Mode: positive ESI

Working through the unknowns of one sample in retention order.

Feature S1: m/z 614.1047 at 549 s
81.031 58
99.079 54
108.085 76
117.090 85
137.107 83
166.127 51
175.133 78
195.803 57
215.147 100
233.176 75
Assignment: Fragments with one fitting formula: 137.107 C8H13N2+. No confident formula. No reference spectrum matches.

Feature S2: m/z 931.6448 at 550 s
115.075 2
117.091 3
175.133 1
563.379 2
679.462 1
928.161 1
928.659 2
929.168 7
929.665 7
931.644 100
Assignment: Fragments with one fitting formula: 117.091 C6H13O2+. No confident formula. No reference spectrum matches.

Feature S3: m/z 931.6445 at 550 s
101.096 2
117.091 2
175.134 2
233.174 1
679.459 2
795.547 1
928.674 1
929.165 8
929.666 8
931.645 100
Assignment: Fragments with one fitting formula: 117.091 C6H13O2+, 101.096 C6H13O+. No confident formula. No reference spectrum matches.

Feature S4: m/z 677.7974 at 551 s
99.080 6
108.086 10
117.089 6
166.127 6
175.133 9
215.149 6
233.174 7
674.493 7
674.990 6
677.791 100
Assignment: No confident formula. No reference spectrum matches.

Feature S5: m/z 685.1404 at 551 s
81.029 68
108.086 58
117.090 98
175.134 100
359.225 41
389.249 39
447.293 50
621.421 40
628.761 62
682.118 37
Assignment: No confident formula. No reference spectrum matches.

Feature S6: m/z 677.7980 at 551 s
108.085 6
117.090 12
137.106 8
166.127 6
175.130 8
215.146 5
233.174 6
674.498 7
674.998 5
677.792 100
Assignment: No confident formula. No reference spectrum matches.

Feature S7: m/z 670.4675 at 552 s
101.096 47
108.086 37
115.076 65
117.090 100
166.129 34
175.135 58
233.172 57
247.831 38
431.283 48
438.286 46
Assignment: Fragments with one fitting formula: 115.076 C6H11O2+. No confident formula. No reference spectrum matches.

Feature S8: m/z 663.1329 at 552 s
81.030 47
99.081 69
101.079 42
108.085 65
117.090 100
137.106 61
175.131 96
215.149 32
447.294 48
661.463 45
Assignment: Fragments with one fitting formula: 99.081 C6H11O+. No confident formula. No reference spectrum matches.

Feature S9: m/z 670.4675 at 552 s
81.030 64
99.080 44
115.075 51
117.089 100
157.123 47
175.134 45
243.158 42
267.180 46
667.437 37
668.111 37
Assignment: No confident formula. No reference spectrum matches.

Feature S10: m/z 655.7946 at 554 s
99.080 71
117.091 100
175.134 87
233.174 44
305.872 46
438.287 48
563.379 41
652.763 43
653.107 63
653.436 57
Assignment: Fragments with one fitting formula: 117.091 C6H13O2+. No confident formula. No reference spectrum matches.

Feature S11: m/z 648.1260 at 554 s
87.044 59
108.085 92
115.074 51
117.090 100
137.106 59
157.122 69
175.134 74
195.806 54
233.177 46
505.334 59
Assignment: Fragments with one fitting formula: 157.122 C9H17O2+, 87.044 C4H7O2+. No confident formula. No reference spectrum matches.

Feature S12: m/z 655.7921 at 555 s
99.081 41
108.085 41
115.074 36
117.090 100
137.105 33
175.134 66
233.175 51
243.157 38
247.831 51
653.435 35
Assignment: Fragments with one fitting formula: 99.081 C6H11O+. No confident formula. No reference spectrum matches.

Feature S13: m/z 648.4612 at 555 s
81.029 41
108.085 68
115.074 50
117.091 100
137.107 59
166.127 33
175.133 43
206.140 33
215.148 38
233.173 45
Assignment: Fragments with one fitting formula: 137.107 C8H13N2+, 117.091 C6H13O2+. No confident formula. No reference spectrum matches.

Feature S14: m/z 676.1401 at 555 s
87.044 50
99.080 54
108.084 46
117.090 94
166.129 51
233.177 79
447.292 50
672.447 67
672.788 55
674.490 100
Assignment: Fragments with one fitting formula: 99.080 C6H11O+, 87.044 C4H7O2+. No confident formula. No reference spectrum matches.

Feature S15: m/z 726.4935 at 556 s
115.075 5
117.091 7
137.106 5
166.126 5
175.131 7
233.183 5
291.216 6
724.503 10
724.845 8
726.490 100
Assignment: Fragments with one fitting formula: 117.091 C6H13O2+, 115.075 C6H11O2+. No confident formula. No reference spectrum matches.

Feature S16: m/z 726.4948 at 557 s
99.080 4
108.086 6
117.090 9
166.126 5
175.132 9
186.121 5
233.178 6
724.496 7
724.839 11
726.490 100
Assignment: Fragments with one fitting formula: 99.080 C6H11O+. No confident formula. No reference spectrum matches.

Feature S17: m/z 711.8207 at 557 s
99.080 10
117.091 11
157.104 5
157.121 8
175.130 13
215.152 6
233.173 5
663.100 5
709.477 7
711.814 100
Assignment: Fragments with one fitting formula: 117.091 C6H13O2+, 99.080 C6H11O+. No confident formula. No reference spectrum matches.

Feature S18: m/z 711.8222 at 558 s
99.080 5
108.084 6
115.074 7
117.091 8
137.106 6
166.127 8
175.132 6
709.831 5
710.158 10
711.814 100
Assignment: Fragments with one fitting formula: 117.091 C6H13O2+. No confident formula. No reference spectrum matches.

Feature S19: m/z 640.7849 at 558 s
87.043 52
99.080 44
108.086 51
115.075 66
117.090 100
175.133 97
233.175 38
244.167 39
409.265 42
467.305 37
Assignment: Fragments with one fitting formula: 115.075 C6H11O2+. No confident formula. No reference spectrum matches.

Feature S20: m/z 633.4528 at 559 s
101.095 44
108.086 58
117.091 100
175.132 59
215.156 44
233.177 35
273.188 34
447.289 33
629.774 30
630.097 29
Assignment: Fragments with one fitting formula: 117.091 C6H13O2+. No confident formula. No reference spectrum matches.

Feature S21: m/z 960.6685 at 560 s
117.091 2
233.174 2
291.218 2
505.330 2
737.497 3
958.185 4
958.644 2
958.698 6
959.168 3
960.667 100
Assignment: Fragments with one fitting formula: 117.091 C6H13O2+. No confident formula. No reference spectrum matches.

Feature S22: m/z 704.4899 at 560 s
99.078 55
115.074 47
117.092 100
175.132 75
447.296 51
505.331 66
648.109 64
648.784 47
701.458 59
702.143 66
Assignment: No confident formula. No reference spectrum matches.

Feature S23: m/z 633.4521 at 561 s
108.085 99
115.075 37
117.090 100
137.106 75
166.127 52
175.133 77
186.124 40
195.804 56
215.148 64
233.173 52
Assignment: No confident formula. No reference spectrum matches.

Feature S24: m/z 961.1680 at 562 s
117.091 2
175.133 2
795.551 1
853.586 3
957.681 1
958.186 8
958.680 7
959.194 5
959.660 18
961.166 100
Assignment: Fragments with one fitting formula: 117.091 C6H13O2+. No confident formula. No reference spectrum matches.

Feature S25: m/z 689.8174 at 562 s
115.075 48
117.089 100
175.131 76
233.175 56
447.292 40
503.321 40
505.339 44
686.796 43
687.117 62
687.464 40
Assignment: Fragments with one fitting formula: 115.075 C6H11O2+. No confident formula. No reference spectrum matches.

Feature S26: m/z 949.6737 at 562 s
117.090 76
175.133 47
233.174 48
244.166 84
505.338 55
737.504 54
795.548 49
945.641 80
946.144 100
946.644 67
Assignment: No confident formula. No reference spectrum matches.

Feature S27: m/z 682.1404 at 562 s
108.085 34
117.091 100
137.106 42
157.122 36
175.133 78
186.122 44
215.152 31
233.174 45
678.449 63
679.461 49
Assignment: Fragments with one fitting formula: 117.091 C6H13O2+. No confident formula. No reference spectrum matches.

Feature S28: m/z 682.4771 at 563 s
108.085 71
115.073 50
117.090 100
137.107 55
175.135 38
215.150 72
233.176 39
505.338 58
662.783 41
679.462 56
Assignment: Fragments with one fitting formula: 137.107 C8H13N2+. No confident formula. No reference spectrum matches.

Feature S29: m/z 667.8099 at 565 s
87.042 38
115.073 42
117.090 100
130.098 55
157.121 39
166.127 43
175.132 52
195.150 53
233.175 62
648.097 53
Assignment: No confident formula. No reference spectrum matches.

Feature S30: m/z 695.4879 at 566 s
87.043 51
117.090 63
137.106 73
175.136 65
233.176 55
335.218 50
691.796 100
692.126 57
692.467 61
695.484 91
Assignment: Fragments with one fitting formula: 87.043 C4H7O2+. No confident formula. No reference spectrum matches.

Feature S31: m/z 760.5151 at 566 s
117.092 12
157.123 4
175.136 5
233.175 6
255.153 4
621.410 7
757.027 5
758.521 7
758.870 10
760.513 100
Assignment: Fragments with one fitting formula: 157.123 C9H17O2+. No confident formula. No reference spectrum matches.

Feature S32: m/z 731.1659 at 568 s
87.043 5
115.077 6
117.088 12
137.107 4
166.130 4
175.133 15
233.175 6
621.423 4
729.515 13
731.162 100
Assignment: Fragments with one fitting formula: 137.107 C8H13N2+. No confident formula. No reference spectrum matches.

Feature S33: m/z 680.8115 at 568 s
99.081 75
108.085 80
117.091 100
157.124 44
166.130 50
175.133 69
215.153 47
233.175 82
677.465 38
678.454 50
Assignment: Fragments with one fitting formula: 117.091 C6H13O2+, 99.081 C6H11O+. No confident formula. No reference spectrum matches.

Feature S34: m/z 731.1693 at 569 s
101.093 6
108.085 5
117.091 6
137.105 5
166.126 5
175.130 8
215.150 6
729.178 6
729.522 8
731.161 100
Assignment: Fragments with one fitting formula: 117.091 C6H13O2+. No confident formula. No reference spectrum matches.
